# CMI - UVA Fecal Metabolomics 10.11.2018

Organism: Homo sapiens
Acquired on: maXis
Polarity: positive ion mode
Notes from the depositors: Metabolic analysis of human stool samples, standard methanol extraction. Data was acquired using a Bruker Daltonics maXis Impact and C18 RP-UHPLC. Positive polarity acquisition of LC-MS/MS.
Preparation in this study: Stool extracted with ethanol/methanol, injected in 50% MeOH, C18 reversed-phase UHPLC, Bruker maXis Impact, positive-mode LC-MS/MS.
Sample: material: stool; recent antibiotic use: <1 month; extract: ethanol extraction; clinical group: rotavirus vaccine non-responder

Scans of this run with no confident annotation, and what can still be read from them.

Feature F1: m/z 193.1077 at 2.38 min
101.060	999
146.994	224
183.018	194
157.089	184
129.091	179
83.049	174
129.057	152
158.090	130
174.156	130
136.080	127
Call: The ion is C8H17O5+.

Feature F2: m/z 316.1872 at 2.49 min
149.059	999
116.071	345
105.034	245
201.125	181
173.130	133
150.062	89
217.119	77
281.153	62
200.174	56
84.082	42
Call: Ion formula probably C14H26N3O5+. A better scan would help confirm this.
Annotated peaks: 217.119 C9H17N2O4+ (C5H9NO lost) | 173.130 C8H17N2O2+ | 149.059 C9H9O2+ | 116.071 C5H10NO2+ | 105.034 C7H5O+ | 84.082 C5H10N+

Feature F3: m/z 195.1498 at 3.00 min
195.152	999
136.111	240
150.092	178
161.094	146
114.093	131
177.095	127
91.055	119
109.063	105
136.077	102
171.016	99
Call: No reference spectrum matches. No formula scored well. Neutral losses: C2H7N to 150.092, C3H9N to 136.077. Low-mass fragments fit 150.092 C9H12NO+, 91.055 C7H7+. Often a marker: 91.055 (benzyl or tropylium); isomers are possible.
